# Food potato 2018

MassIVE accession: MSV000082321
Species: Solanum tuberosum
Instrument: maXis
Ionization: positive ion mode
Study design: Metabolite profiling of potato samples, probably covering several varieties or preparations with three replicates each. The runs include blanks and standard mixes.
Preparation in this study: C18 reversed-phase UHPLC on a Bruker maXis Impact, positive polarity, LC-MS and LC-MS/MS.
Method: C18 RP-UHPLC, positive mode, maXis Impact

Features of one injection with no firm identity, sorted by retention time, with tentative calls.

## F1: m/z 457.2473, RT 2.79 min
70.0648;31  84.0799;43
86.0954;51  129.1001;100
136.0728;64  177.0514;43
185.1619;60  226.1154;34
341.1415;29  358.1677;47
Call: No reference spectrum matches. No confident formula. Small ions: 86.0954 C5H12N+, 84.0799 C5H10N+, 70.0648 C4H8N+. Commonly read as 86.0954 (leucine or isoleucine immonium), 84.0799 (lysine or pipecolate immonium), 70.0648 (proline immonium), though other structures fit.

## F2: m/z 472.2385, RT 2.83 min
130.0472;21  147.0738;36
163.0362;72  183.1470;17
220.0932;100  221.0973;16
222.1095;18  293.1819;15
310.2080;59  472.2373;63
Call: Tentatively O=C(C=Cc1ccc(O)c(O)c1)NCCCNCCCCNC(=O)CCc1ccc(O)c(O)c1 (C25H33N3O6, [M+H]+). Likely class: Phenols.
Candidates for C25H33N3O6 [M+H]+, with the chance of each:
  O=C(C=Cc1ccc(O)c(O)c1)NCCCNCCCCNC(=O)CCc1ccc(O)c(O)c1, p=60%
  other, p=40%
Annotated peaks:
  472.2373 C25H34N3O6+ (precursor)
  222.1095 C12H16NO3+
  183.1470 C10H19N2O+

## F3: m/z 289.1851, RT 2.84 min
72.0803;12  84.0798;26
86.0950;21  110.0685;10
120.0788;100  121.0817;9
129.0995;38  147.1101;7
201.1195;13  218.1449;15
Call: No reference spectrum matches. No confident formula. Small ions: 86.0950 C5H12N+, 84.0798 C5H10N+, 72.0803 C4H10N+. Commonly read as 86.0950 (leucine or isoleucine immonium), 84.0798 (lysine or pipecolate immonium), though other structures fit.

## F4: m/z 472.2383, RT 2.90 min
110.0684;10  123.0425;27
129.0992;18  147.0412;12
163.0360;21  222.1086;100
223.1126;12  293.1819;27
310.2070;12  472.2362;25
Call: C25H34N3O6+; most likely C25H33N3O6 as [M+H]+. No structure assigned. This scan alone may not settle the call.
Candidates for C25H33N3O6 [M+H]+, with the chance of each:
  O=C(C=Cc1ccc(O)c(O)c1)NCCCCNCCCNC(=O)CCc1ccc(O)c(O)c1, p=31%
  O=C(C=Cc1ccc(O)c(O)c1)NCCCNCCCCNC(=O)CCc1ccc(O)c(O)c1, p=8%
  other, p=61%
Annotated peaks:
  472.2362 C25H34N3O6+ (precursor)
  123.0425 C7H7O2+

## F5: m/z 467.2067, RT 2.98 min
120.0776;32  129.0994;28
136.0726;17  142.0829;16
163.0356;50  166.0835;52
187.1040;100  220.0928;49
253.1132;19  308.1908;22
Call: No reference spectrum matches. No confident formula.

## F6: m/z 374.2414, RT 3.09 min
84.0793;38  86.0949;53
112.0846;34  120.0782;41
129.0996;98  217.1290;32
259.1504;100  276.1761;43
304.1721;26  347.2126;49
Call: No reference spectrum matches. No confident formula. Small ions: 86.0949 C5H12N+, 84.0793 C5H10N+. Commonly read as 86.0949 (leucine or isoleucine immonium), 84.0793 (lysine or pipecolate immonium), though other structures fit.

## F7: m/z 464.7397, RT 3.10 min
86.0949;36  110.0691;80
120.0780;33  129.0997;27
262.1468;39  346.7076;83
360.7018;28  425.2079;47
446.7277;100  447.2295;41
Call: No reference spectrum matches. No confident formula. Precursor loses H2O to 446.7277. Small ions: 86.0949 C5H12N+. Commonly read as 86.0949 (leucine or isoleucine immonium), though other structures fit.

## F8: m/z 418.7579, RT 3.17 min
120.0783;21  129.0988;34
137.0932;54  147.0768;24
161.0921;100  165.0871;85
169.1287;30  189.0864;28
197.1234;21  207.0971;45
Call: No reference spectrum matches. No confident formula.

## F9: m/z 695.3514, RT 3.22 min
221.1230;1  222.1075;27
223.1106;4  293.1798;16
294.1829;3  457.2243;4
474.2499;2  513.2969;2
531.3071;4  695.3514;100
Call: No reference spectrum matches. Ranked ion formulas (unconfirmed): C38H51N2O10+ (score 0.11, explains 96%).

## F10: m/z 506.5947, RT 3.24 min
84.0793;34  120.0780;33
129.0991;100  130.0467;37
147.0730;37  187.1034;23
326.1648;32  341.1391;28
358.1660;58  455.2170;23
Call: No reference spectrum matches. No confident formula. Small ions: 84.0793 C5H10N+. Commonly read as 84.0793 (lysine or pipecolate immonium), though other structures fit.

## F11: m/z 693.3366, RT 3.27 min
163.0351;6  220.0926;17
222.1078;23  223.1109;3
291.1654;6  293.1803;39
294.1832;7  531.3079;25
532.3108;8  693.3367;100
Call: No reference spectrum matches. Ranked ion formulas (unconfirmed): C38H49N2O10+ (score 0.16, explains 97%).

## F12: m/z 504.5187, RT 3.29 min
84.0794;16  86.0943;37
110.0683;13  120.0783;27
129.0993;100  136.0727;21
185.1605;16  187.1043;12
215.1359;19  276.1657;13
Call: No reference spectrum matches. No confident formula. Small ions: 84.0794 C5H10N+. Commonly read as 84.0794 (lysine or pipecolate immonium), though other structures fit.

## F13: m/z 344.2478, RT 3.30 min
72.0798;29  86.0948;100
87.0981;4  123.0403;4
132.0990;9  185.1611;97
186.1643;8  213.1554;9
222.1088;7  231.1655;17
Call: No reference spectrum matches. No confident formula. Small ions: 86.0948 C5H12N+, 72.0798 C4H10N+. Commonly read as 86.0948 (leucine or isoleucine immonium), though other structures fit.

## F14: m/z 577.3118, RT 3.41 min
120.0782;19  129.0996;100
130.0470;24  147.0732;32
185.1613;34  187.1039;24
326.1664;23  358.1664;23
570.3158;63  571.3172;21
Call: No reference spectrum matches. No confident formula.

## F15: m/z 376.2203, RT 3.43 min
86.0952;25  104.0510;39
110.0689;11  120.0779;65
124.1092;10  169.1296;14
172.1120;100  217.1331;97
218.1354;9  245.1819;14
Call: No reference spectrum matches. No confident formula. Small ions: 172.1120 C12H14N+, 86.0952 C5H12N+. Commonly read as 86.0952 (leucine or isoleucine immonium), though other structures fit.

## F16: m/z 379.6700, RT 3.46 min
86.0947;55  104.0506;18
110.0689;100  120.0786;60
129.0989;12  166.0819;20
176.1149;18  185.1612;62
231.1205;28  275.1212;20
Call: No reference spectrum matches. No confident formula. Small ions: 86.0947 C5H12N+. Commonly read as 86.0947 (leucine or isoleucine immonium), though other structures fit.

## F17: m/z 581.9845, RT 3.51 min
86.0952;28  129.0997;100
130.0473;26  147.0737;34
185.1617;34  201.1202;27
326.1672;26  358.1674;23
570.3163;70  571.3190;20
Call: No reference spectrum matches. No confident formula. Small ions: 86.0952 C5H12N+. Commonly read as 86.0952 (leucine or isoleucine immonium), though other structures fit.

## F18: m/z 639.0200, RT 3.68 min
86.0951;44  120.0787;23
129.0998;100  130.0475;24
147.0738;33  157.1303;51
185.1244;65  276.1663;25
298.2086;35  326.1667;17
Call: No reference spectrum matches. No confident formula. Small ions: 86.0951 C5H12N+. Commonly read as 86.0951 (leucine or isoleucine immonium), though other structures fit.

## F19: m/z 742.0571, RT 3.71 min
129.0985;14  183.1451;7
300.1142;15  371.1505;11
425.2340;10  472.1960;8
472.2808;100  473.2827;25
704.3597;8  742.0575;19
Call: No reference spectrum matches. No confident formula.

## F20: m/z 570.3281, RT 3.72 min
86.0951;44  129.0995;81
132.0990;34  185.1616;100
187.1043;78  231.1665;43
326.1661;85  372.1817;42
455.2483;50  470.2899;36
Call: Tentative composition C29H48NO10+. The call may need more than this one scan. Much of the strong signal is not assigned to this ion.

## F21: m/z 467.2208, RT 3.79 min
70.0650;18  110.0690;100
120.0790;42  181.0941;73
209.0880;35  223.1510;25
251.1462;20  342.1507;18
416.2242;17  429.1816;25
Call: Tentative composition C20H31N6O7+. The call may need more than this one scan.
Candidates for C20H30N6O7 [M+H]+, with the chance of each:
  Arg-Glu-Tyr, NC(N)=NCCCC(N)C(=O)NC(CCC(=O)O)C(=O)NC(Cc1ccc(O)cc1)C(=O)O, p=12%
  other, p=88%
Annotated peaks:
  342.1507 C16H24NO7+ loss of C4H7N5
  70.0650 C4H8N+

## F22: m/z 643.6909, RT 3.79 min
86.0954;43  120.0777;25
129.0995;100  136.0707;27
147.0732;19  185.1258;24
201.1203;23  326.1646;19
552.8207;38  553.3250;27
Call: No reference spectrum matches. No confident formula. Small ions: 86.0954 C5H12N+. Commonly read as 86.0954 (leucine or isoleucine immonium), though other structures fit.

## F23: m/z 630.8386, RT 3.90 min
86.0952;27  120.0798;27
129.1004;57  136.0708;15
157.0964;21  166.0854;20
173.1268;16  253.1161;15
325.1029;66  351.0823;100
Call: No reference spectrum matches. No confident formula. Small ions: 86.0952 C5H12N+. Commonly read as 86.0952 (leucine or isoleucine immonium), though other structures fit.

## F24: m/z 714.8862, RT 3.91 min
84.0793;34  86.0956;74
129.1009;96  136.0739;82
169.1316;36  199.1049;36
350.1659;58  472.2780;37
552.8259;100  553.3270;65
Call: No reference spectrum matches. No confident formula. Small ions: 86.0956 C5H12N+, 84.0793 C5H10N+. Commonly read as 86.0956 (leucine or isoleucine immonium), 84.0793 (lysine or pipecolate immonium), though other structures fit.

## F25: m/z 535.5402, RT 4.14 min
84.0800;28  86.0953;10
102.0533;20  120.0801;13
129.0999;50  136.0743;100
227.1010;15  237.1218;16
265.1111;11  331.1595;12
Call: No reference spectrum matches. No confident formula. Small ions: 102.0533 C4H8NO2+, 86.0953 C5H12N+, 84.0800 C5H10N+. Commonly read as 84.0800 (lysine or pipecolate immonium), though other structures fit.

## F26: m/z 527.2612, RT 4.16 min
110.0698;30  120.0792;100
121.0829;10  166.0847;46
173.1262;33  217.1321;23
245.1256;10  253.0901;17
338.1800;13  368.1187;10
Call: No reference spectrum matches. No confident formula.

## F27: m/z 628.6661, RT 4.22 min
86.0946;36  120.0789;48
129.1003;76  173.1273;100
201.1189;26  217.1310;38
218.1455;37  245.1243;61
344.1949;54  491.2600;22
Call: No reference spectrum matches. No confident formula. Small ions: 86.0946 C5H12N+. Commonly read as 86.0946 (leucine or isoleucine immonium), though other structures fit.

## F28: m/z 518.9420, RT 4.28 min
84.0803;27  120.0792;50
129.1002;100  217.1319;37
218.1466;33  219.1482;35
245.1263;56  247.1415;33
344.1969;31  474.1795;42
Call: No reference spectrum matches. No confident formula. Small ions: 84.0803 C5H10N+. Commonly read as 84.0803 (lysine or pipecolate immonium), though other structures fit.

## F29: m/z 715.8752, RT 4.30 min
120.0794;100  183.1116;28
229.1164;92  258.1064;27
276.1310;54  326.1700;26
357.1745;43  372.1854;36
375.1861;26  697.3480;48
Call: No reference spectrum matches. No confident formula.

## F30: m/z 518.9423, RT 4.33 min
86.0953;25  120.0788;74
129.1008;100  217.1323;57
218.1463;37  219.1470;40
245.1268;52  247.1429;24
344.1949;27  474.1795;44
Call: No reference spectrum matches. No confident formula. Small ions: 86.0953 C5H12N+. Commonly read as 86.0953 (leucine or isoleucine immonium), though other structures fit.
